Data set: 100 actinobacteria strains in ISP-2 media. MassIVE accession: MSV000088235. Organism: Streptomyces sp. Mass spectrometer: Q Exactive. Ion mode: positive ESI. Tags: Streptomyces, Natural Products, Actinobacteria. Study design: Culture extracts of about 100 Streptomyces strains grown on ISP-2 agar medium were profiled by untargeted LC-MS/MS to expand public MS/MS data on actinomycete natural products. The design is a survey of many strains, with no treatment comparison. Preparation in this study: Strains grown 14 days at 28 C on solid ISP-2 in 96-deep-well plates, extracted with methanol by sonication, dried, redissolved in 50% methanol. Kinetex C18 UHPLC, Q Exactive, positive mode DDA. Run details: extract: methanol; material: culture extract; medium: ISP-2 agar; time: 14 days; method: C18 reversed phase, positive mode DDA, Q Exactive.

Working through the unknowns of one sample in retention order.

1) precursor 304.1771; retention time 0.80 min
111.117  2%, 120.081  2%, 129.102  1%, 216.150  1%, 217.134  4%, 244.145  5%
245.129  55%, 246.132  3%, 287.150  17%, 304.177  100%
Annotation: [M+H]+ of C15H21N5O2; a weak lead is N=C(N)NCCCC1NC(=O)C(Cc2ccccc2)NC1=O or something close to it. Likely class: Carboxylic acids and derivatives. Estimated probability 0.65.
Possible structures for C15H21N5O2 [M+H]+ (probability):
N=C(N)NCCCC1NC(=O)C(Cc2ccccc2)NC1=O (65%)
none of these (35%)
Peak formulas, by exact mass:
217.134 C13H17N2O+ (C2H5N3O lost)
244.145 C14H18N3O+ (CH4N2O lost)
245.129 C14H17N2O2+ (CH5N3 lost)
287.150 C15H19N4O2+ (NH3 lost)
304.177 C15H22N5O2+ precursor

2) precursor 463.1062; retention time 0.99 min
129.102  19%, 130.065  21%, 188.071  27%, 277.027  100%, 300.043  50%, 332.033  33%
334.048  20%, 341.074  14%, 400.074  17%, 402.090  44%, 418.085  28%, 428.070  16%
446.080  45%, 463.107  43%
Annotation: Likely metal adduct ion. Estimated probability 0.51.

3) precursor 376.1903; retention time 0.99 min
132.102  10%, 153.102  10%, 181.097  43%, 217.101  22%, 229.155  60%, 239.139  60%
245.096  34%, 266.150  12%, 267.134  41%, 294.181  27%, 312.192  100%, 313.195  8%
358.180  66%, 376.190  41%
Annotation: C16H30N3O5S+; most likely C16H29N3O5S as [M+H]+. No structure assigned. Estimated probability 0.87.
Peak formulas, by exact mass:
132.102 C6H14NO2+
153.102 C8H13N2O+
181.097 C9H13N2O2+
217.101 C9H17N2O2S+
229.155 C11H21N2O3+
239.139 C12H19N2O3+
245.096 C10H17N2O3S+
266.150 C13H20N3O3+
267.134 C13H19N2O4+
294.181 C15H24N3O3+ (CH6O2S lost)
312.192 C15H26N3O4+ (CH4OS lost)
358.180 C16H28N3O4S+ (H2O lost)
376.190 C16H30N3O5S+ precursor

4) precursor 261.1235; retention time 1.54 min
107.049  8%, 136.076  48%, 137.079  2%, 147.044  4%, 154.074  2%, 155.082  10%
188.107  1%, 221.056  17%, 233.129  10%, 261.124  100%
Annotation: [M+H]+ of C14H16N2O3; probably cyclo(tyrosyl-prolyl), O=C1NC(Cc2ccc(O)cc2)C(=O)N2CCCC12 or a near isomer. Likely class: Carboxylic acids and derivatives. Estimated probability 0.83.
Possible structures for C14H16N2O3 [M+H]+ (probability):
cyclo(tyrosyl-prolyl), O=C1NC(Cc2ccc(O)cc2)C(=O)N2CCCC12 (83%)
none of these (17%)
Peak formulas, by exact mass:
107.049 C7H7O+
136.076 C8H10NO+
147.044 C9H7O2+
155.082 C7H11N2O2+
233.129 C13H17N2O2+ (CO lost)
261.124 C14H17N2O3+ precursor

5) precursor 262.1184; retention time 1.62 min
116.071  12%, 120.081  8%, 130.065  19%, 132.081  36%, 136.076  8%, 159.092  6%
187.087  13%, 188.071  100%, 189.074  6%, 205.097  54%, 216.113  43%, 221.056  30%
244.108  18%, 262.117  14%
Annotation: [M+H]+ of C13H15N3O3; a weak lead is Glycyl-tryptophan, NCC(=O)NC(Cc1c[nH]c2ccccc12)C(=O)O or something close to it. Likely class: Carboxylic acids and derivatives. Estimated probability 0.66.
Possible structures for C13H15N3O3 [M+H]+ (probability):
Glycyl-tryptophan, NCC(=O)NC(Cc1c[nH]c2ccccc12)C(=O)O (66%)
none of these (34%)
Peak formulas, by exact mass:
116.071 C5H10NO2+
120.081 C8H10N+
130.065 C9H8N+
132.081 C9H10N+
136.076 C8H10NO+
159.092 C10H11N2+
187.087 C11H11N2O+ (C2H5NO2 lost)
188.071 C11H10NO2+ (C2H6N2O lost)
205.097 C11H13N2O2+ (C2H3NO lost)
216.113 C12H14N3O+ (CH2O2 lost)
244.108 C13H14N3O2+ (H2O lost)
262.117 C13H16N3O3+ precursor

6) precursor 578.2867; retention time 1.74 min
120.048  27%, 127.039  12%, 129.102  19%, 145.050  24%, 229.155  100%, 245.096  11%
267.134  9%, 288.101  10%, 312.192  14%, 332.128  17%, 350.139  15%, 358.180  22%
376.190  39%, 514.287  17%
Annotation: Best ion formula, uncertain: C24H44N5O9S+. Estimated probability 0.59.
Peak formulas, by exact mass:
120.048 C4H10NOS+
127.039 C6H7O3+
145.050 C6H9O4+
229.155 C11H21N2O3+
267.134 C13H19N2O4+
312.192 C15H26N3O4+
332.128 C13H22N3O5S+
350.139 C13H24N3O6S+
358.180 C16H28N3O4S+
376.190 C16H30N3O5S+
514.287 C23H40N5O8+ (CH4OS lost)

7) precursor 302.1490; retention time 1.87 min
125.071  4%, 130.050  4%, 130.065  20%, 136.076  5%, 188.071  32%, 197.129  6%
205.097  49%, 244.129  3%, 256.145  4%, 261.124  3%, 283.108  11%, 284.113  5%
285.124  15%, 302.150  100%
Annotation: [M+H]+ of C16H19N3O3; a weak lead is prolyltryptophan, O=C(O)C(Cc1c[nH]c2ccccc12)NC(=O)C1CCCN1 or something close to it. Likely class: Carboxylic acids and derivatives. Estimated probability 0.57.
Possible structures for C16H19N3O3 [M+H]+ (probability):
prolyltryptophan, O=C(O)C(Cc1c[nH]c2ccccc12)NC(=O)C1CCCN1 (57%)
none of these (43%)
Peak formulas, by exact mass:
125.071 C6H9N2O+
130.050 C5H8NO3+
130.065 C9H8N+
136.076 C8H10NO+
188.071 C11H10NO2+
197.129 C10H17N2O2+
205.097 C11H13N2O2+ (C5H7NO lost)
256.145 C15H18N3O+ (CH2O2 lost)
261.124 C14H17N2O3+ (C2H3N lost)
285.124 C16H17N2O3+ (NH3 lost)
302.150 C16H20N3O3+ precursor

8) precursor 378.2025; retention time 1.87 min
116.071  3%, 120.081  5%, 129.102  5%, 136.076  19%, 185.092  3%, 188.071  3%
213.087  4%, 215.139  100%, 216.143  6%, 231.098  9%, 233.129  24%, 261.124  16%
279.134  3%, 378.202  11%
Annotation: [M+H]+ of C19H27N3O5; probably Tyr-Pro-Val, CC(C)C(NC(=O)C1CCCN1C(=O)C(N)Cc1ccc(O)cc1)C(=O)O or a near isomer. Likely class: Carboxylic acids and derivatives. Estimated probability 0.72.
Possible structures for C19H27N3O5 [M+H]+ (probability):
Tyr-Pro-Val, CC(C)C(NC(=O)C1CCCN1C(=O)C(N)Cc1ccc(O)cc1)C(=O)O (72%)
none of these (28%)
Peak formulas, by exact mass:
120.081 C8H10N+
136.076 C8H10NO+
213.087 C9H13N2O4+
215.139 C10H19N2O3+
231.098 C9H15N2O5+
233.129 C13H17N2O2+
261.124 C14H17N2O3+
378.202 C19H28N3O5+ precursor
